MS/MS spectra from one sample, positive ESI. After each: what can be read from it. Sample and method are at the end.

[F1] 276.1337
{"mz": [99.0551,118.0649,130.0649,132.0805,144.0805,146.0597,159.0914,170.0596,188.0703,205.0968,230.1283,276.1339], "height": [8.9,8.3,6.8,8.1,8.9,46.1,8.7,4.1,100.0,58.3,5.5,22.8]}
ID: [M+H]+ of C14H17N3O3; probably Alanyl-tryptophan, CC(N)C(=O)NC(Cc1c[nH]c2ccccc12)C(=O)O or a near isomer. Elutes at 2.0 min.
Candidates for C14H17N3O3 [M+H]+, with the chance of each: 73% Alanyl-tryptophan, CC(N)C(=O)NC(Cc1c[nH]c2ccccc12)C(=O)O | 27% none of these
Fragment ions: 99.0551: C4H7N2O+ | 118.0649: C8H8N+ | 130.0649: C9H8N+ | 132.0805: C9H10N+ | 144.0805: C10H10N+ | 146.0597: C9H8NO+ | 159.0914: C10H11N2+ | 170.0596: C11H8NO+ | 188.0703: C11H10NO2+ (C3H8N2O lost) | 205.0968: C11H13N2O2+ (C3H5NO lost) | 230.1283: C13H16N3O+ (CH2O2 lost) | 276.1339: C14H18N3O3+ precursor

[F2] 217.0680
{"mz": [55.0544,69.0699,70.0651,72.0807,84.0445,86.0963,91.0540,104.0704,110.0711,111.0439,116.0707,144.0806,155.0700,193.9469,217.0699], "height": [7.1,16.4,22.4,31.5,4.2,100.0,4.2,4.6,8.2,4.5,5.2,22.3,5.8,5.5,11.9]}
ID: Small ions: 144.0806 C10H10N+, 110.0711 C5H8N3+, 70.0651 C4H8N+, 55.0544 C4H7+. Commonly read as 70.0651 (proline immonium), though other structures fit. Elutes at 2.0 min.

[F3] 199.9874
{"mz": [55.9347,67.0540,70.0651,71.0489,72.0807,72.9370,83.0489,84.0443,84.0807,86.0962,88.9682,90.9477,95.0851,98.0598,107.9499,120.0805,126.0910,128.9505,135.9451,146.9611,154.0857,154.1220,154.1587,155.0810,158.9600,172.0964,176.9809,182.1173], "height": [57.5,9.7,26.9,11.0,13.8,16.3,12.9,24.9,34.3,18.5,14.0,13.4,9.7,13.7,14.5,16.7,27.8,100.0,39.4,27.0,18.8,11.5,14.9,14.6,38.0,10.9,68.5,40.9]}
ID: Reads as iron adduct ion (FeC5H8N2O3+). Elutes at 2.0 min.

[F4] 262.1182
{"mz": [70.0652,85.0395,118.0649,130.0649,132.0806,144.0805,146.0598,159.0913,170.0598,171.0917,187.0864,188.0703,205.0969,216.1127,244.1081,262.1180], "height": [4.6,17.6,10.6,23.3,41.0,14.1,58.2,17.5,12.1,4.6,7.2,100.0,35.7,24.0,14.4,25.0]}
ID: Tentatively Glycyl-tryptophan, NCC(=O)NC(Cc1c[nH]c2ccccc12)C(=O)O or a related isomer (C13H15N3O3, [M+H]+). Elutes at 2.0 min.
Candidates for C13H15N3O3 [M+H]+, with the chance of each: 68% Glycyl-tryptophan, NCC(=O)NC(Cc1c[nH]c2ccccc12)C(=O)O | 32% none of these
Fragment ions: 70.0652: C4H8N+ | 85.0395: C3H5N2O+ | 118.0649: C8H8N+ | 130.0649: C9H8N+ | 132.0806: C9H10N+ | 144.0805: C10H10N+ | 146.0598: C9H8NO+ | 159.0913: C10H11N2+ | 170.0598: C11H8NO+ (C2H8N2O2 lost) | 171.0917: C11H11N2+ (C2H5NO3 lost) | 187.0864: C11H11N2O+ (C2H5NO2 lost) | 188.0703: C11H10NO2+ (C2H6N2O lost) | 205.0969: C11H13N2O2+ (C2H3NO lost) | 216.1127: C12H14N3O+ (CH2O2 lost) | 244.1081: C13H14N3O2+ (H2O lost) | 262.1180: C13H16N3O3+ precursor

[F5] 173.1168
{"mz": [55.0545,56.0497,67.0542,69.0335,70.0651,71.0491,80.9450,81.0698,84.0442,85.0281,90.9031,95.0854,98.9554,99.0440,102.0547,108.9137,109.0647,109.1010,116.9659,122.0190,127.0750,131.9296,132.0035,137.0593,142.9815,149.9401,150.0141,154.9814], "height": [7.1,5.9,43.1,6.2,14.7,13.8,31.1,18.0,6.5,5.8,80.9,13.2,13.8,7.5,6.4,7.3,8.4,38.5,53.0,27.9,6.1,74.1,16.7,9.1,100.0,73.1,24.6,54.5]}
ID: Mass differences fit CH2O2 + H2O to 109.1010. Small ions: 127.0750 C7H11O2+, 109.1010 C8H13+, 102.0547 C4H8NO2+, 99.0440 C5H7O2+, 95.0854 C7H11+, 85.0281 C4H5O2+, 81.0698 C6H9+, 71.0491 C4H7O+, 69.0335 C4H5O+, 67.0542 C5H7+, 55.0545 C4H7+. Elutes at 1.9 min.

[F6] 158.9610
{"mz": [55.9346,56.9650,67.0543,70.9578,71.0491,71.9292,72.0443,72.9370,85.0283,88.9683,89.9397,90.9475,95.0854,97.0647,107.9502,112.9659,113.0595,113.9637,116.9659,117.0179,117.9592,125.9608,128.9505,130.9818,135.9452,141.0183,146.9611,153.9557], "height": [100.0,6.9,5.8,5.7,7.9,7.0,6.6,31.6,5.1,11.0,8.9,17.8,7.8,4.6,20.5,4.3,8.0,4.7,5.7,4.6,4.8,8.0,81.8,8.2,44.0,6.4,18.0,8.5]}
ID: Reads as inorganic or metal-containing ion. Elutes at 2.0 min.

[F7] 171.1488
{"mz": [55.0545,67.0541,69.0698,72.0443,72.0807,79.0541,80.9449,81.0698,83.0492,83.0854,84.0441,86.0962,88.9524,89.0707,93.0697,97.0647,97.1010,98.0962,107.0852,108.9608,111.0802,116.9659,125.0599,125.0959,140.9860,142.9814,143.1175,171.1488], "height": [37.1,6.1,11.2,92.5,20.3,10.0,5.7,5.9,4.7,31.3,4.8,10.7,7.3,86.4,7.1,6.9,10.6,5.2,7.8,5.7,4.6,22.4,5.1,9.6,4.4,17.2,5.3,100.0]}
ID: C9H19N2O+; most likely C9H18N2O as [M+H]+. No structure assigned. Elutes at 2.0 min.
Candidates for C9H18N2O [M+H]+, with the chance of each: 36% 3-Cyclohexyl-1,1-dimethylurea, CN(C)C(=O)NC1CCCCC1 | 64% none of these
Fragment ions: 55.0545: C4H7+ | 67.0541: C5H7+ | 69.0698: C5H9+ | 72.0443: C3H6NO+ (C6H13N lost) | 72.0807: C4H10N+ (C5H9NO lost) | 79.0541: C6H7+ (C3H12N2O lost) | 81.0698: C6H9+ (C3H10N2O lost) | 83.0492: C5H7O+ (C4H12N2 lost) | 83.0854: C6H11+ (C3H8N2O lost) | 84.0441: C4H6NO+ (C5H13N lost) | 86.0962: C5H12N+ (C4H7NO lost) | 89.0707: C3H9N2O+ (C6H10 lost) | 93.0697: C7H9+ (C2H10N2O lost) | 97.0647: C6H9O+ (C3H10N2 lost) | 97.1010: C7H13+ (C2H6N2O lost) | 98.0962: C6H12N+ (C3H7NO lost) | 107.0852: C8H11+ (CH8N2O lost) | 111.0802: C7H11O+ (C2H8N2 lost) | 125.0959: C8H13O+ (CH6N2 lost) | 143.1175: C7H15N2O+ (C2H4 lost) | 171.1488: C9H19N2O+ precursor

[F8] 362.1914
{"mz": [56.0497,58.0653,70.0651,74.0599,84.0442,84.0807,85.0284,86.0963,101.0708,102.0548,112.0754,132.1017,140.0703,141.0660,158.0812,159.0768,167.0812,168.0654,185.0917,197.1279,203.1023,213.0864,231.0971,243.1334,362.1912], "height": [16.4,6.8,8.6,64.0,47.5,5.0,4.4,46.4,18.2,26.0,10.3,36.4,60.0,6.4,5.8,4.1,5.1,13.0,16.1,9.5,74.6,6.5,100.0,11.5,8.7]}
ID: Tentatively Thr-Glu-Ile, CCC(C)C(NC(=O)C(CCC(=O)O)NC(=O)C(N)C(C)O)C(=O)O or a related isomer (C15H27N3O7, [M+H]+). Elutes at 1.9 min.
Candidates for C15H27N3O7 [M+H]+, with the chance of each: 25% Thr-Glu-Leu, CC(C)CC(NC(=O)C(CCC(=O)O)NC(=O)C(N)C(C)O)C(=O)O | 9% Thr-Glu-Ile, CCC(C)C(NC(=O)C(CCC(=O)O)NC(=O)C(N)C(C)O)C(=O)O | 66% none of these
Fragment ions: 56.0497: C3H6N+ | 58.0653: C3H8N+ | 70.0651: C4H8N+ | 74.0599: C3H8NO+ | 84.0442: C4H6NO+ | 84.0807: C5H10N+ | 85.0284: C4H5O2+ | 86.0963: C5H12N+ | 101.0708: C4H9N2O+ | 102.0548: C4H8NO2+ | 112.0754: C6H10NO+ | 132.1017: C6H14NO2+ | 140.0703: C7H10NO2+ | 141.0660: C6H9N2O2+ | 158.0812: C7H12NO3+ | 159.0768: C6H11N2O3+ | 167.0812: C8H11N2O2+ | 168.0654: C8H10NO3+ | 185.0917: C8H13N2O3+ | 197.1279: C10H17N2O2+ | 203.1023: C8H15N2O4+ | 213.0864: C9H13N2O4+ | 231.0971: C9H15N2O5+ | 243.1334: C11H19N2O4+ | 362.1912: C15H28N3O7+ precursor

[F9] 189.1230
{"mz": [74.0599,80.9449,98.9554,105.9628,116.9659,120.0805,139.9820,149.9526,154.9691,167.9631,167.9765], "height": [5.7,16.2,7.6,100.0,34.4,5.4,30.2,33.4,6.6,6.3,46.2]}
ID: Ion formula C8H17N2O3+; adduct and structure open. This scan alone may not settle the call. Some main peaks are unassigned, so the spectrum may be mixed. Elutes at 2.0 min.

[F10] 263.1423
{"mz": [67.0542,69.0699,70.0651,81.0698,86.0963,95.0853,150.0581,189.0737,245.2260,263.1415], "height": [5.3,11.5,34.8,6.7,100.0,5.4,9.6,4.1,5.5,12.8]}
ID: C11H23N2O3S+; most likely C11H22N2O3S as [M+H]+. No structure assigned. Class: Carboxylic acids and derivatives. Elutes at 1.9 min.
Candidates for C11H22N2O3S [M+H]+, with the chance of each: 17% Leu-met, CSCCC(NC(=O)C(N)CC(C)C)C(=O)O | 7% H-Ile-Met-OH, CCC(C)C(N)C(=O)NC(CCSC)C(=O)O | 76% none of these
Fragment ions: 67.0542: C5H7+ | 69.0699: C5H9+ | 70.0651: C4H8N+ | 81.0698: C6H9+ | 86.0963: C5H12N+ | 95.0853: C7H11+ | 150.0581: C5H12NO2S+ | 263.1415: C11H23N2O3S+ precursor

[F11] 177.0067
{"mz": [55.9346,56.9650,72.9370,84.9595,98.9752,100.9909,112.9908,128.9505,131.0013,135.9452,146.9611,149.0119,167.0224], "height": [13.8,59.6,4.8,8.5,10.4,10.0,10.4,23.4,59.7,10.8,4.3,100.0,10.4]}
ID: Reads as inorganic or metal-containing ion. Elutes at 1.9 min.

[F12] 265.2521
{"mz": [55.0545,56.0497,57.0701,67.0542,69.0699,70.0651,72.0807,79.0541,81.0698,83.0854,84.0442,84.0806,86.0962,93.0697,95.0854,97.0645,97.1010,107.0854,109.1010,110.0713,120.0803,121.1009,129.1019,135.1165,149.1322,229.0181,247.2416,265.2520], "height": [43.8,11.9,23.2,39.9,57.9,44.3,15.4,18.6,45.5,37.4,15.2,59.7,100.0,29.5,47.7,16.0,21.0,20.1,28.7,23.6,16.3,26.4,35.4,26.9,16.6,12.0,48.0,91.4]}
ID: Mass differences fit H2O to 247.2416. Small ions: 149.1322 C11H17+, 135.1165 C10H15+, 121.1009 C9H13+, 109.1010 C8H13+, 107.0854 C8H11+, 97.1010 C7H13+, 97.0645 C6H9O+, 95.0854 C7H11+, 93.0697 C7H9+, 83.0854 C6H11+, 81.0698 C6H9+, 79.0541 C6H7+, 69.0699 C5H9+, 67.0542 C5H7+, 57.0701 C4H9+, 56.0497 C3H6N+, 55.0545 C4H7+. Elutes at 2.0 min.

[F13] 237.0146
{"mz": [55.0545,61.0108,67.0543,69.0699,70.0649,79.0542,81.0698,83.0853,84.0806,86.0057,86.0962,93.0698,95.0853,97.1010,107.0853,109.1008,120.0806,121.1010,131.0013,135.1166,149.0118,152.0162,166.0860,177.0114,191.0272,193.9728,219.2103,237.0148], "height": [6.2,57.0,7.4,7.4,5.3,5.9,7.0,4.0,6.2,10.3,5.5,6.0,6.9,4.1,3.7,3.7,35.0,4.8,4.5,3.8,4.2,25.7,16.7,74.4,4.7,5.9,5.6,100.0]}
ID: [M+H]+ of C10H8N2OS2; best candidate, uncertain: 2-(4,5-dihydro-1,3-thiazol-2-yl)-1,3-benzothiazol-6-ol, Oc1ccc2nc(C3=NCCS3)sc2c1. Elutes at 1.9 min.
Candidates for C10H8N2OS2 [M+H]+, with the chance of each: 50% 2-(4,5-dihydro-1,3-thiazol-2-yl)-1,3-benzothiazol-6-ol, Oc1ccc2nc(C3=NCCS3)sc2c1 | 4% 2-(4,5-dihydro-1,3-thiazol-2-yl)-1,2-benzothiazol-3-one, O=c1c2ccccc2sn1C1=NCCS1 | 4% 2-(4,5-dihydro-1,3-thiazol-2-yl)-1,3-benzothiazol-4-ol, Oc1cccc2sc(C3=NCCS3)nc12 | 42% none of these
Fragment ions: 61.0108: C2H5S+ | 79.0542: C6H7+ | 86.0057: C3H4NS+ | 152.0162: C7H6NOS+ (C3H3NS lost) | 177.0114: C8H5N2OS+ (C2H4S lost) | 191.0272: C9H7N2OS+ (CH2S lost) | 237.0148: C10H9N2OS2+ precursor

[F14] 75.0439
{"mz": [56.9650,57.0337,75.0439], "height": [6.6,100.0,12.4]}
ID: C3H7O2+; most likely C3H6O2 as [M+H]+. No structure assigned. Elutes at 1.9 min.
Candidates, with the chance of each: 21% propionate, CCC(=O)O as [M+H]+ | 13% Reuterin, O=CCCO as [M+H]+ | 11% Hydroxyacetone, CC(=O)CO as [M+H]+ | 5% Glycerol, OCC(O)CO as [M+H-H2O]+ | 50% none of these
Fragment ions: 57.0337: C3H5O+ (H2O lost) | 75.0439: C3H7O2+ precursor

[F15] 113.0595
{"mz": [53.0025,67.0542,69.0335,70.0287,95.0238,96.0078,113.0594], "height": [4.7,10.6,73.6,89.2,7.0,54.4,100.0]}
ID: Tentative composition C6H9O2+. Possibly formed in the source. Elutes at 1.9 min.

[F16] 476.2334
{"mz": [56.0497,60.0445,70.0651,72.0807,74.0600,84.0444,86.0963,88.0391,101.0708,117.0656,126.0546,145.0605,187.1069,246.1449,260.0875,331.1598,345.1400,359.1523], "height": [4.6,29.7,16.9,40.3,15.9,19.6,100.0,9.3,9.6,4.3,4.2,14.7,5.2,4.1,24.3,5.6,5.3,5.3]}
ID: C19H34N5O9+; most likely C19H33N5O9 as [M+H]+. No structure assigned. This scan alone may not settle the call. Elutes at 1.9 min.
Fragment ions: 56.0497: C3H6N+ | 60.0445: C2H6NO+ | 70.0651: C4H8N+ | 72.0807: C4H10N+ | 74.0600: C3H8NO+ | 84.0444: C4H6NO+ | 86.0963: C5H12N+ | 88.0391: C3H6NO2+ | 101.0708: C4H9N2O+ | 117.0656: C4H9N2O2+ | 126.0546: C6H8NO2+ | 145.0605: C5H9N2O3+ | 187.1069: C8H15N2O3+ | 246.1449: C10H20N3O4+ | 260.0875: C9H14N3O6+ | 331.1598: C13H23N4O6+ | 345.1400: C13H21N4O7+

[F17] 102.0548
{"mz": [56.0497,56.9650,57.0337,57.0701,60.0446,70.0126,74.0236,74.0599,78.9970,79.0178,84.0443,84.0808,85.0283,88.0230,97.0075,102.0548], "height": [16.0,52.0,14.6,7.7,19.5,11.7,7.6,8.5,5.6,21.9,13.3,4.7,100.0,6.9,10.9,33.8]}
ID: C4H8NO2+; most likely C4H7NO2 as [M+H]+. No structure assigned. Elutes at 2.0 min.
Candidates for C4H7NO2 [M+H]+, with the chance of each: 19% Acetoacetamide, CC(=O)CC(N)=O | 81% none of these
Fragment ions: 56.0497: C3H6N+ (CH2O2 lost) | 57.0337: C3H5O+ (CH3NO lost) | 60.0446: C2H6NO+ (C2H2O lost) | 74.0236: C2H4NO2+ (C2H4 lost) | 74.0599: C3H8NO+ (CO lost) | 84.0443: C4H6NO+ (H2O lost) | 85.0283: C4H5O2+ (NH3 lost) | 102.0548: C4H8NO2+ precursor

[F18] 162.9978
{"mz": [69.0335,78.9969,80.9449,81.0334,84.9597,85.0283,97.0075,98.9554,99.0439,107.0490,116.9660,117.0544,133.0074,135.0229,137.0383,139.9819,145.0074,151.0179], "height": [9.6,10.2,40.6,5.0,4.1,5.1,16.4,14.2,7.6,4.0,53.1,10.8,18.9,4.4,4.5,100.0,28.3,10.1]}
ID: Reads as inorganic or metal-containing ion. This scan alone may not settle the call. Elutes at 1.9 min.

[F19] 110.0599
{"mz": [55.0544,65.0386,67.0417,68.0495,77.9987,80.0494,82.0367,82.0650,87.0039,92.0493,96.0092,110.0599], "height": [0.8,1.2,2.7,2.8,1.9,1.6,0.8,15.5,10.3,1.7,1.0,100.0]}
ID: Tentative composition C6H8NO+. Elutes at 2.0 min.
Fragment ions: 55.0544: C4H7+ (C2HNO lost) | 65.0386: C5H5+ (CH3NO lost) | 68.0495: C4H6N+ (C2H2O lost) | 80.0494: C5H6N+ (CH2O lost) | 82.0650: C5H8N+ (CO lost) | 92.0493: C6H6N+ (H2O lost) | 110.0599: C6H8NO+ precursor

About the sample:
Sample origin: Mus musculus
MS platform: Q Exactive
Material: stomach tissue
Stomach position: left
Time: 89 days
Method: C8 reverse phase, positive ESI, Q Exactive Plus, ddMS2
Health: uninfected
Data set: Mice GIMap Stomach Positive
